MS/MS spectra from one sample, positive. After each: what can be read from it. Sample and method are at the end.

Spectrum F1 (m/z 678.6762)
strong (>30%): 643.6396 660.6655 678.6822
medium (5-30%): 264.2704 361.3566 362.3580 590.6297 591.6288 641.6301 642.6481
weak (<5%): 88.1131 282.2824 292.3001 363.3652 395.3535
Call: Neutral losses: H2O to 660.6655, H2O + NH3 to 643.6396. Candidate ion formulas, none certain: C44H88NO3+ 0.96. The first would be C44H87NO3 as [M+H]+. Assuming C44H88NO3+: peaks explained: 660.6655 C44H86NO2+, 643.6396 C44H83O2+, 264.2704 C18H34N+. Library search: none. Eluted at 558 s.

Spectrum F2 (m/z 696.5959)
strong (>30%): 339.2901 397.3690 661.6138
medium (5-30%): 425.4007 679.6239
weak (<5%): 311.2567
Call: Ion formula probably C45H78NO4+. A better scan would help confirm this. Eluted at 558 s.

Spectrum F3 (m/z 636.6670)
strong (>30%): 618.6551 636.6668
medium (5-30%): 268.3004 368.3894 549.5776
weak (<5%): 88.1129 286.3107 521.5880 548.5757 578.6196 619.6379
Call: Tentatively N-[(2S,3R)-3-hydroxyoctadecan-2-yl]tetracosanamide, CCCCCCCCCCCCCCCCCCCCCCCC(=O)NC(C)C(O)CCCCCCCCCCCCCCC or a related isomer (C42H85NO2, [M+H]+). (p = 0.51). Eluted at 559 s.
Peak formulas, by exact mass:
  88.1129 = C5H14N+
  268.3004 = C18H38N+
  286.3107 = C18H40NO+
  368.3894 = C24H50NO+
  548.5757 = C37H74NO+ (C5H12O lost)
  618.6551 = C42H84NO+ (H2O lost)
  636.6668 = precursor
Candidates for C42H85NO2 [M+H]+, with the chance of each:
  N-[(2S,3R)-3-hydroxyoctadecan-2-yl]tetracosanamide, CCCCCCCCCCCCCCCCCCCCCCCC(=O)NC(C)C(O)CCCCCCCCCCCCCCC, p=51%
  N-(1-hydroxyoctadecan-2-yl)tetracosanamide, CCCCCCCCCCCCCCCCCCCCCCCC(=O)NC(CO)CCCCCCCCCCCCCCCC, p=5%
  other, p=44%

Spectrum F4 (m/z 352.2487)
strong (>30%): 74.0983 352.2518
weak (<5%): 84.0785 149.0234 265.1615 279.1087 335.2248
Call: Composition C20H34NO4+; not identified further. A better scan would help confirm this. Eluted at 562 s.

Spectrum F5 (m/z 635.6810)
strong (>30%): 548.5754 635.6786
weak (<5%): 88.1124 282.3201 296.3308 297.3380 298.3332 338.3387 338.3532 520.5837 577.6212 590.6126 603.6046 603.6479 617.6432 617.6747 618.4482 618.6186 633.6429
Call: By mass alone: 88.1124 C5H14N+. Candidate ion formulas, none certain: C42H87N2O+ 0.38. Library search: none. Eluted at 562 s.

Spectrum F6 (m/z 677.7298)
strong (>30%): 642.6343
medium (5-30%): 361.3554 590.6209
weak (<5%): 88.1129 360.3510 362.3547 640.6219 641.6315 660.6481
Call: Likely inorganic or metal-containing ion. (p = 0.80). Eluted at 563 s.

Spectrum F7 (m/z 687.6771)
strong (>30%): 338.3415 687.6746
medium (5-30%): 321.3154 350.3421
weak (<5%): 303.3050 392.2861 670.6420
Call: Tentatively N-[[[(Z)-docos-13-enoyl]amino]methyl]docos-13-enamide, CCCCCCCCC=CCCCCCCCCCCCC(=O)NCNC(=O)CCCCCCCCCCCC=CCCCCCCCC or a related isomer (C45H86N2O2, [M+H]+). (p = 0.58). Eluted at 563 s.
Peak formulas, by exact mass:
  303.3050 = C22H39+
  321.3154 = C22H41O+
  338.3415 = C22H44NO+
  350.3421 = C23H44NO+
  687.6746 = precursor

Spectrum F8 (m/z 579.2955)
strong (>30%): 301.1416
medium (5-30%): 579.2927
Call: Composition C32H44NaO8+; not identified further. A better scan would help confirm this. (p = 0.91). Eluted at 571 s.
Peak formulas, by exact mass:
  301.1416 = C16H22NaO4+
  579.2927 = precursor

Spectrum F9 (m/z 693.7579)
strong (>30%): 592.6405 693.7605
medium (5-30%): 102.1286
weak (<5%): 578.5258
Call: Likely inorganic or metal-containing ion. (p = 0.80). Eluted at 578 s.

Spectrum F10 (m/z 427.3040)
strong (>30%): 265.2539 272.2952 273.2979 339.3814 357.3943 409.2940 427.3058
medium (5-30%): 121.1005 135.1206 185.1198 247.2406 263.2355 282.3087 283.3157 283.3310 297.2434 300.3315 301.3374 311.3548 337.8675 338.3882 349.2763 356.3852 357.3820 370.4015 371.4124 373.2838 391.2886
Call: Ion formula probably C24H43O6+. A better scan would help confirm this. Eluted at 585 s.

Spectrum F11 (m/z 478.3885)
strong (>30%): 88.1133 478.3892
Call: Ion formula probably C29H52NO4+. A better scan would help confirm this. (p = 0.82). Eluted at 585 s.
Peak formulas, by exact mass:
  88.1133 = C5H14N+
  478.3892 = precursor

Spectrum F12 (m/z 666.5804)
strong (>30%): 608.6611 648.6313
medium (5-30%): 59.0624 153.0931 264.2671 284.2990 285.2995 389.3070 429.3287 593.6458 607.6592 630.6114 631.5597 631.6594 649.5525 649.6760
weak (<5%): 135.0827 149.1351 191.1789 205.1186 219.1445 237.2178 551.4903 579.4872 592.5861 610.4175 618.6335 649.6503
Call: Likely inorganic or metal-containing ion. A better scan would help confirm this. (p = 0.75). Eluted at 586 s.

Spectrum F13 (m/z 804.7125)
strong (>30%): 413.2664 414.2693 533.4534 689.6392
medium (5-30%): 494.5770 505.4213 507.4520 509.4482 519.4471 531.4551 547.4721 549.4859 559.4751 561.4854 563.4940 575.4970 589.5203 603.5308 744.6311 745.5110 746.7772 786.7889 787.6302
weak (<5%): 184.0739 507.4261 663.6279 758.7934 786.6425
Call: Ion formula probably C50H94NO6+. A better scan would help confirm this. Eluted at 589 s.

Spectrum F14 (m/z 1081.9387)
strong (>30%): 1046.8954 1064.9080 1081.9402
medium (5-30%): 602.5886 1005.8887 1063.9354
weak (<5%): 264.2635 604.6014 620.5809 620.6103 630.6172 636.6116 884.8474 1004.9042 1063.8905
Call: C64H125N2O10+; most likely C64H121NO10 as [M+NH4]+. No structure assigned. (p = 0.95). Eluted at 589 s.
Peak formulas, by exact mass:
  602.5886 = C40H76NO2+
  1005.8887 = C62H119NO8+•
  1046.8954 = C64H120NO9+ (H2O + NH3 lost)
  1064.9080 = C64H122NO10+ (NH3 lost)
  1081.9402 = precursor
Candidates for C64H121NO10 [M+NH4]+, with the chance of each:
  CCCCCCCCCCCCCC=CC(O)C(COC1OC(CO)C(O)C(O)C1O)NC(=O)CCCCCCCCCC=CCCCCCCCCCCCCCCOC(=O)CCCCCCCCCCCCC, p=9%
  CCCCCCC=CCCCCCCCCCC(=O)OC1C(OCC(NC(=O)C(O)CCCCCCCCCCCCCCCCCCCC)C(O)C=CCCCCCCCCCCCCC)OC(CO)C(O)C1O, p=5%
  CCCCCCCCC=CCCCCCCCC(=O)OCCCCCCCCCCCCCCCCCCCCCCCCCC(=O)NC(COC1OC(CO)C(O)C(O)C1O)C(O)C=CCCCCCCCCC, p=4%
  CCCCCCCCC=CCCCCCCCC(=O)OCCCCCCCCCCCCCCCCCCCCCC(=O)NC(COC1OC(CO)C(O)C(O)C1O)C(O)C=CCCCCCCCCCCCCC (in silico), p=4%
  CCCCCCCCC=CCCCCCCCC(=O)OCCCCCCCCCCCCCCCCCCCCCCCC(=O)NC(COC1OC(CO)C(O)C(O)C1O)C(O)C=CCCCCCCCCCCC (in silico), p=3%
  other, p=75%

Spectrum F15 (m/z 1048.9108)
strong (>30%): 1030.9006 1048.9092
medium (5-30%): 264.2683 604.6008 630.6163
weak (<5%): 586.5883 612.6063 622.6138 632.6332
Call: Ion formula probably C64H122NO9+. Class: Sphingolipids. (p = 0.89). Eluted at 594 s.
Peak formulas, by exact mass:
  264.2683 = C18H34N+
  604.6008 = C40H78NO2+
  630.6163 = C42H80NO2+
  1030.9006 = C64H120NO8+ (H2O lost)
  1048.9092 = precursor

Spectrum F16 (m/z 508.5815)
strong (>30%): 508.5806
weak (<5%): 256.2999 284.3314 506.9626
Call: Composition C35H74N+; not identified further. (p = 0.95). Eluted at 595 s.
Peak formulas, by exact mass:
  256.2999 = C17H38N+
  284.3314 = C19H42N+
  508.5806 = precursor
Candidates, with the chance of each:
  N-hexadecyl-N-methyloctadecan-1-amine, CCCCCCCCCCCCCCCCCCN(C)CCCCCCCCCCCCCCCC as [M+H]+, p=33%
  heptadecyl-hexadecyl-dimethylazanium, CCCCCCCCCCCCCCCCC[N+](C)(C)CCCCCCCCCCCCCCCC as [M]+, p=4%
  other, p=63%

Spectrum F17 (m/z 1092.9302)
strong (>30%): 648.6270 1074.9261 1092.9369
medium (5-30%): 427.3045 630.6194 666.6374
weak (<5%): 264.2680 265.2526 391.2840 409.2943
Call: C66H126NO10+; most likely C66H125NO10 as [M+H]+. No structure assigned. A better scan would help confirm this. (p = 0.85). Eluted at 597 s.
Peak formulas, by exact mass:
  427.3045 = C24H43O6+
  630.6194 = C42H80NO2+
  648.6270 = C42H82NO3+
  666.6374 = C42H84NO4+
  1074.9261 = C66H124NO9+ (H2O lost)
  1092.9369 = precursor
Candidates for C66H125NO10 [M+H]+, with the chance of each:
  CCCCCCC=CCCCCCCCCCC(=O)OC1C(OCC(NC(=O)C(O)CCCCCCCCCCCCCCCCCCCCCC)C(O)C=CCCCCCCCCCCCCC)OC(CO)C(O)C1O, p=12%
  other, p=88%

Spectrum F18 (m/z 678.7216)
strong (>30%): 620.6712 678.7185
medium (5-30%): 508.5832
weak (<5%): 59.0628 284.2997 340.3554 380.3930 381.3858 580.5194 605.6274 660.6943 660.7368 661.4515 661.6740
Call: Likely inorganic or metal-containing ion. (p = 0.80). Eluted at 598 s.

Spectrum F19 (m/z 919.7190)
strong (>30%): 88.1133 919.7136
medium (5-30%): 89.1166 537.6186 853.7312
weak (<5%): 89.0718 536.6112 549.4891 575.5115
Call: Ion formula probably C57H100KO6+. Another ion of the same compound would help confirm this. Eluted at 620 s.

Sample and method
Species: Mus musculus
Treatment: high-fat diet plus streptozotocin
Material: dorsal root ganglia
Time: 24 weeks of age
Strain: C57BL/6
Data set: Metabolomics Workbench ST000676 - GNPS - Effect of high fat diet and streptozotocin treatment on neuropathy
